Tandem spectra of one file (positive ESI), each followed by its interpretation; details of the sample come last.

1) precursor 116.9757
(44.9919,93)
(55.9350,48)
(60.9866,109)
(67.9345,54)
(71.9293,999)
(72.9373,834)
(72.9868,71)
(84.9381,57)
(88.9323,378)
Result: Reads as inorganic or metal-containing ion. Estimated probability 0.80. Observed at 59.5 min.

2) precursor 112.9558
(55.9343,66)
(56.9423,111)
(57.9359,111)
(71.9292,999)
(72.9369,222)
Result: Reads as inorganic or metal-containing ion. Estimated probability 0.80. Observed at 59.7 min.

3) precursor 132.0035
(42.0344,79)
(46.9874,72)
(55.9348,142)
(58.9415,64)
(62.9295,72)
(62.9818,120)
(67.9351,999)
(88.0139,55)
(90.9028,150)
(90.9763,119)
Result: Reads as inorganic or metal-containing ion. Estimated probability 0.80. Observed at 59.9 min.

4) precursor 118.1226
(44.0501,281) (C2H6N+)
(45.0348,141)
(46.0657,44) (C2H8N+)
(58.0654,831) (C3H8N+)
(59.0733,999)
(71.9294,290)
(72.0802,222) (C4H10N+)
(72.9374,590)
(74.0965,52) (C4H12N+)
(91.0553,52)
(100.1125,186) (C6H14N+)
(118.1211,133) (C6H16NO+ precursor)
Result: Likely N,N-Diethylethanolamine, CCN(CC)CCO or a close isomer (C6H15NO, [M+H]+). Estimated probability 0.71. Observed at 59.6 min.
Chance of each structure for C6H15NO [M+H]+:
- N,N-Diethylethanolamine, CCN(CC)CCO (42%)
- none of these (58%)

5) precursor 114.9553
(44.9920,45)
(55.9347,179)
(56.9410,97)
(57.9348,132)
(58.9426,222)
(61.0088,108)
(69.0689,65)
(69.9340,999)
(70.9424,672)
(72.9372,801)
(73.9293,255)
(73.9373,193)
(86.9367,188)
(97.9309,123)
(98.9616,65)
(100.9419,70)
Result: Reads as inorganic or metal-containing ion. Estimated probability 0.80. Observed at 59.4 min.

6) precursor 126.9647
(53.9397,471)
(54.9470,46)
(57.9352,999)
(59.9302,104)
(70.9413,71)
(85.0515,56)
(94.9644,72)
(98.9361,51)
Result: Reads as inorganic or metal-containing ion. Estimated probability 0.80. Observed at 59.6 min.

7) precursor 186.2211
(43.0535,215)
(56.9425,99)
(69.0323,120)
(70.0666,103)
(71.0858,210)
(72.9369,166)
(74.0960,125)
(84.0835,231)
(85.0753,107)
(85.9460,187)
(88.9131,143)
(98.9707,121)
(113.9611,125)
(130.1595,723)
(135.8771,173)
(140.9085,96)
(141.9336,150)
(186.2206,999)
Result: Composition C12H28N+; not identified further. Observed at 59.5 min.

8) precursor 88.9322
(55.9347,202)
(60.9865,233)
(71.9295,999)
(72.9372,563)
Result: Reads as inorganic or metal-containing ion. Estimated probability 0.80. Observed at 59.6 min.

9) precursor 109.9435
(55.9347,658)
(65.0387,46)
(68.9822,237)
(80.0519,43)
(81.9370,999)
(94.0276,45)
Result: Reads as inorganic or metal-containing ion. Estimated probability 0.80. Observed at 59.5 min.

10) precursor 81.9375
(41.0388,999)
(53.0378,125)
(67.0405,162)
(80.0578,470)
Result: No annotation. Observed at 59.7 min.

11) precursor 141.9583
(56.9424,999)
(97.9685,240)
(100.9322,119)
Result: Reads as inorganic or metal-containing ion. Estimated probability 0.80. Observed at 59.8 min.

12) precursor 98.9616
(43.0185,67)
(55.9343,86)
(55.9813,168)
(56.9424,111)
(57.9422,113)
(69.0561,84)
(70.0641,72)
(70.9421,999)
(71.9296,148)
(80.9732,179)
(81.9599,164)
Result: Reads as inorganic or metal-containing ion. Estimated probability 0.80. Observed at 59.9 min.

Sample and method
Source: Homo sapiens
MS platform: 6545 Q-TOF LC/MS
Dataset: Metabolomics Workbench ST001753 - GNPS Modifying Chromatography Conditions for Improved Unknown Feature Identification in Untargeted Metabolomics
